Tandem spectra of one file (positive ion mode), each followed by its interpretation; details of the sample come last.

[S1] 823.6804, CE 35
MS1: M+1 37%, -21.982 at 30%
823.6793|100.0(precursor) 569.4525|5.1 547.4734|4.6(C35H63O4+) 591.5355|2.6(C38H71O4+) 587.6122|2.5(C41H79O+) 223.8768|1.8 195.1947|1.8 117.1006|1.5 97.1011|1.4(C7H13+)
Result: Ion formula probably C53H91O6+. A better scan would help confirm this. Confidence 0.71. It comes off at 686 s.

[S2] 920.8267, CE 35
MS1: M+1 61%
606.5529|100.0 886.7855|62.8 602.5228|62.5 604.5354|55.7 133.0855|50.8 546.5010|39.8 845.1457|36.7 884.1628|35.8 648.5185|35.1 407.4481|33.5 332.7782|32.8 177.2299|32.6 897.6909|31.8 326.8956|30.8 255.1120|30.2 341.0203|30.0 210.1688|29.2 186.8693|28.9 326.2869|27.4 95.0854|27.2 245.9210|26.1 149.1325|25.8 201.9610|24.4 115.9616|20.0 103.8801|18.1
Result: The ion is C57H110NO7+. A better scan would help confirm this. It comes off at 687 s.

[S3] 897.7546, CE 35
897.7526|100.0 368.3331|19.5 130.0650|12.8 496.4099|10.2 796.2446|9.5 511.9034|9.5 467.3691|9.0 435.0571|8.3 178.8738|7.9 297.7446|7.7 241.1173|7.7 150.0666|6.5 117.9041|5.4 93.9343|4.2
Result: Ion formula probably C55H102NaO7+. A better scan would help confirm this. It comes off at 684 s.

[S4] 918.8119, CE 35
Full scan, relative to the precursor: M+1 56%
619.5290|100.0(C39H71O5+) 617.5136|68.5(C39H69O5+) 603.5358|41.3(C39H71O4+) 605.5495|34.8(C39H73O4+) 601.5190|29.6(C39H69O4+) 95.0854|17.3(C7H11+) 279.2325|10.6(C18H31O2+) 577.5182|10.5(C37H69O4+) 265.2522|10.1(C18H33O+) 183.1379|9.6(C11H19O2+) 109.1013|9.0(C8H13+) 251.2370|8.6(C17H31O+) 666.9224|8.6 362.0010|8.5 231.7523|8.3 500.1012|8.3 563.2094|8.0 322.7639|7.7 577.4586|7.6 257.9373|7.1 261.7575|7.1 252.8441|7.0 149.1328|7.0(C11H17+) 226.7382|6.9 107.0857|6.8(C8H11+) 202.2419|6.1 111.0448|5.8(C6H7O2+)
Result: Likely formula C57H104O7 ([M+NH4]+, ion C57H108NO7+). Confidence 0.92. It comes off at 684 s.

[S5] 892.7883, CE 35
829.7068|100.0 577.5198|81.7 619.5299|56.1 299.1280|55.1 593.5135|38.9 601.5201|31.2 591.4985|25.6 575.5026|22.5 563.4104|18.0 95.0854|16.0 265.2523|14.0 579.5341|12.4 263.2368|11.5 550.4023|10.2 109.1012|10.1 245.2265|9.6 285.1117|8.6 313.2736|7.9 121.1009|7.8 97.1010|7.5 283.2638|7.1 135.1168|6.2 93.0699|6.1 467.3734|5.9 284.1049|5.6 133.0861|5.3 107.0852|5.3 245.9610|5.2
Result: Ion formula probably C55H104NO7+. The selected precursor is its M+2 isotope peak. Confidence 0.56. It comes off at 685 s.

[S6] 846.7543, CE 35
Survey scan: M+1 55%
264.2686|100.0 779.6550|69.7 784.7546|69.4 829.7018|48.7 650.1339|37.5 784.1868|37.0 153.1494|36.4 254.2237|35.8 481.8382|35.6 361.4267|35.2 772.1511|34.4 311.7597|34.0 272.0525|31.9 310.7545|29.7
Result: Ion formula probably C53H100NO6+. Much of the strong signal is not assigned to this ion. It comes off at 687 s.

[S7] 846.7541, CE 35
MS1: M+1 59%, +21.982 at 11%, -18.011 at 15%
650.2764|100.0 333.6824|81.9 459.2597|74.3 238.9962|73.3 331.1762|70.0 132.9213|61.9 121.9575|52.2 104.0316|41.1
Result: Ion formula probably C53H100NO6+. A better scan would help confirm this. It comes off at 684 s.

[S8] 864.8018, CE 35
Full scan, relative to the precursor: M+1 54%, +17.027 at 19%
265.2527|100.0(C18H33O+) 283.2630|65.9(C18H35O2+) 529.4970|31.0 247.2421|30.9(C18H31+) 547.5091|19.1(C36H67O3+) 133.0859|18.2 135.1167|17.0(C10H15+) 95.0855|16.5(C7H11+) 149.1324|16.1(C11H17+) 121.1009|13.4(C9H13+) 551.5023|12.5(C35H67O4+) 177.1124|11.5 282.2803|10.8 679.4097|9.2 111.0805|9.1(C7H11O+) 93.0697|8.8(C7H9+) 335.2525|8.6 109.1013|8.2(C8H13+) 153.1274|8.1(C10H17O+) 97.1011|7.6(C7H13+) 182.0674|6.5 130.1419|6.1 108.9849|4.5 98.9806|4.1
Result: Likely formula C54H102O6 ([M+NH4]+, ion C54H106NO6+). Confidence 0.85. It comes off at 685 s.
Ranked candidates for C54H102O6 [M+NH4]+: CCCCCCCCC=CCCCCCCCC(=O)OC(CCCCCCCCC)CCCCCCCC(=O)OC(CCCCCCCCC)CCCCCCCC(=O)O, p=0.06 | 12-(7-carboxyheptyl)-10,11,13-trioctyldocos-9-enedioic acid, CCCCCCCCC(=CCCCCCCCC(=O)O)C(CCCCCCCC)C(CCCCCCCC(=O)O)C(CCCCCCCC)CCCCCCCCC(=O)O, p=0.04 | something else, p=0.90

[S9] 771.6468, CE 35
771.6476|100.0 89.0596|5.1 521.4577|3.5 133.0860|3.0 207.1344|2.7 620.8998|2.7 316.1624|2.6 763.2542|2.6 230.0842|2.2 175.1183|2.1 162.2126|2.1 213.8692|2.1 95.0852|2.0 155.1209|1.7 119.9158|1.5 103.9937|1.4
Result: Ion formula probably C47H88NaO6+. A better scan would help confirm this. The spectrum may be mixed. It comes off at 686 s.

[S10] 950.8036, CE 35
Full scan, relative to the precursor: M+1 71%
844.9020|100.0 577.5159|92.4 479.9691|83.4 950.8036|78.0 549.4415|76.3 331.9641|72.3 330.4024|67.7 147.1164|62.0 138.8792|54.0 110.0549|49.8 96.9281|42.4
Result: Ion formula probably C57H108NO9+. A better scan would help confirm this. Much of the strong signal is not assigned to this ion. It comes off at 684 s.

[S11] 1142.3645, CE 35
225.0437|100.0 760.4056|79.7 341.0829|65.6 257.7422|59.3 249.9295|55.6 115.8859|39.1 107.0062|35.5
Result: Likely siloxane background ion. A better scan would help confirm this. Confidence 0.93. It comes off at 683 s.

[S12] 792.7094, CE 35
89.0596|100.0 133.0858|81.9 521.4575|57.2(C33H61O4+) 177.1120|48.9 87.0440|23.9(C4H7O2+) 221.1382|23.5 549.4850|13.9 519.4445|12.4 575.5062|12.3 117.0911|11.5(C6H13O2+) 427.0927|10.2 134.0894|10.0 384.3848|9.8(C24H50NO2+) 130.1591|9.8 222.1411|9.3 392.8661|8.6 300.1891|8.6 326.9124|8.5 186.9194|8.4 309.1670|8.4 297.0945|8.3 243.0114|8.2 121.9363|8.1 153.1395|6.0 103.9674|5.3
Result: Ion formula probably C49H94NO6+. It comes off at 682 s.

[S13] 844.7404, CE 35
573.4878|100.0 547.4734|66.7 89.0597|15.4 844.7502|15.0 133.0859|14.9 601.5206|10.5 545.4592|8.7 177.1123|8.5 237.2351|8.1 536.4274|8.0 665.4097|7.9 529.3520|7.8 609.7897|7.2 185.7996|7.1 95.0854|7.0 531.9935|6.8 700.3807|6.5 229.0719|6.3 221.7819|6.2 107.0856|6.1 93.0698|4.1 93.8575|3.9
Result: Low-mass fragments fit 107.0856 C8H11+, 95.0854 C7H11+, 89.0597 C4H9O2+. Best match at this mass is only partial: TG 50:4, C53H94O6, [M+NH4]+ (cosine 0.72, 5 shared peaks). The spectrum may be mixed. It comes off at 688 s.

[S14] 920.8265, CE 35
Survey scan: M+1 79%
601.5190|100.0 605.5498|68.8(C39H73O4+) 603.5339|33.6(C39H71O4+) 885.7870|30.6(C57H105O6+) 133.0857|25.3 95.0853|15.3(C7H11+) 619.5272|12.5(C39H71O5+) 903.6532|12.3 341.3050|10.7(C21H41O3+) 109.1010|10.2(C8H13+) 577.5179|9.8(C37H69O4+) 177.1116|8.2 448.1410|7.3 467.2440|7.2 432.2473|7.1 284.7950|7.1 263.2372|7.0(C18H31O+) 176.2242|6.7 283.9258|6.3 121.1005|5.9(C9H13+) 149.1323|5.9(C11H17+) 97.1009|5.9(C7H13+) 121.9381|4.8
Result: The ion is C57H110NO7+. Class: Glycerolipids. Confidence 0.92. It comes off at 683 s.

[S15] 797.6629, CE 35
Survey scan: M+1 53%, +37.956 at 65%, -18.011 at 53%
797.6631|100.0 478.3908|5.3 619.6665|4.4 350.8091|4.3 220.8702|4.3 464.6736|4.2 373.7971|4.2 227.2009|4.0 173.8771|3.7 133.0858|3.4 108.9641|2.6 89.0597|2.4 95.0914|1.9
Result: Ion formula probably C49H90NaO6+. A better scan would help confirm this. It comes off at 685 s.

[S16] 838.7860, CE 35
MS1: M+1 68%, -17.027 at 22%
265.2525|100.0(C18H33O+) 283.2631|52.7(C18H35O2+) 247.2421|23.1(C18H31+) 503.4832|19.8 529.4989|19.5 257.2471|12.3(C16H33O2+) 135.1168|11.5(C10H15+) 109.1011|11.2(C8H13+) 95.0855|10.7(C7H11+) 121.1011|9.8(C9H13+) 97.1011|9.1(C7H13+) 167.1430|8.3(C11H19O+) 521.4945|7.5(C34H65O3+) 153.1275|7.4(C10H17O+) 163.1482|7.3(C12H19+) 149.1322|7.2(C11H17+) 213.1850|5.8(C13H25O2+) 93.0700|5.3(C7H9+) 824.9698|5.0 809.6780|5.0 123.1168|4.9(C9H15+) 494.1511|4.7 604.3229|4.6 262.9914|4.6 177.1641|4.4(C13H21+) 151.8803|4.3 171.1384|4.3(C10H19O2+) 227.2003|4.2(C14H27O2+)
Result: [M+NH4]+ of C52H100O6; a weak lead is 9-(9-hexadecanoyloxyoctadecanoyloxy)octadecanoic acid, CCCCCCCCCCCCCCCC(=O)OC(CCCCCCCCC)CCCCCCCC(=O)OC(CCCCCCCCC)CCCCCCCC(=O)O or something close to it. Confidence 0.52. It comes off at 682 s.
Ranked candidates for C52H100O6 [M+NH4]+: 9-(9-hexadecanoyloxyoctadecanoyloxy)octadecanoic acid, CCCCCCCCCCCCCCCC(=O)OC(CCCCCCCCC)CCCCCCCC(=O)OC(CCCCCCCCC)CCCCCCCC(=O)O, p=0.11 | something else, p=0.89

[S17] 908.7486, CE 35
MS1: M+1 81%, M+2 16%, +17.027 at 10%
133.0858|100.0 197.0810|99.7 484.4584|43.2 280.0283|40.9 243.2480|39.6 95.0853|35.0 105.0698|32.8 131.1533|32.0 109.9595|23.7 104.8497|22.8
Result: Low-mass fragments fit 105.0698 C8H9+, 95.0853 C7H11+. It comes off at 686 s.

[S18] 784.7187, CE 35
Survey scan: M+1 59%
784.7164|100.0(precursor) 766.7061|37.1(C51H92NO3+) 256.2630|20.2(C16H34NO+) 528.4772|13.7(C35H62NO2+) 748.6948|13.7(C51H90NO2+) 492.4565|7.3 510.4666|6.7(C35H60NO+) 95.0853|5.5(C7H11+) 298.2736|5.2(C18H36NO2+) 191.1790|4.9(C14H23+) 201.1634|4.7(C15H21+) 123.1164|4.0(C9H15+) 502.4969|3.5(C34H64NO+) 189.1635|3.5(C14H21+) 163.1477|3.5(C12H19+) 149.1320|3.5(C11H17+) 137.1323|3.1(C10H17+) 135.1167|3.1(C10H15+) 546.4857|3.0 107.0853|2.9(C8H11+) 109.1011|2.6(C8H13+) 475.4293|2.5 264.2707|2.5 121.1010|2.4(C9H13+) 546.9697|2.2 177.1632|2.1(C13H21+) 268.2632|1.9(C17H34NO+) 173.1323|1.8(C13H17+)
Result: [M+H]+ of C51H93NO4; a weak lead is CCCCCCCCCCCCCCCC(=O)NCC(O)C(O)C(O)CCC(C)C1CCC2(C)C1CCC1(C)C2CCC2C3(C)CCCC(C)(C)C3CCC21C or something close to it. Confidence 0.51. It comes off at 682 s.
Ranked candidates for C51H93NO4 [M+H]+: CCCCCCCCCCCCCCCC(=O)NCC(O)C(O)C(O)CCC(C)C1CCC2(C)C1CCC1(C)C2CCC2C3(C)CCCC(C)(C)C3CCC21C, p=0.51 | something else, p=0.49

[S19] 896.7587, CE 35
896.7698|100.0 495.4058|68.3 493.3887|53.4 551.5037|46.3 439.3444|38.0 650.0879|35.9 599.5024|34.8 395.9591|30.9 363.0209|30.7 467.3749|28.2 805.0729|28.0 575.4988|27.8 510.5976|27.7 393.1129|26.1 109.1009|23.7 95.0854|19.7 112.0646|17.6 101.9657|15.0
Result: Low-mass fragments fit 109.1009 C8H13+, 95.0854 C7H11+. It comes off at 684 s.

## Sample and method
Species: Homo sapiens
Instrument: Obitrap ID-X Tribrid
Clinical group: deceased body donor
Time: 834 days post-mortem
Method: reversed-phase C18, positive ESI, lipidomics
Material: tibial bone
Decomposition stage: Skeletonised
Data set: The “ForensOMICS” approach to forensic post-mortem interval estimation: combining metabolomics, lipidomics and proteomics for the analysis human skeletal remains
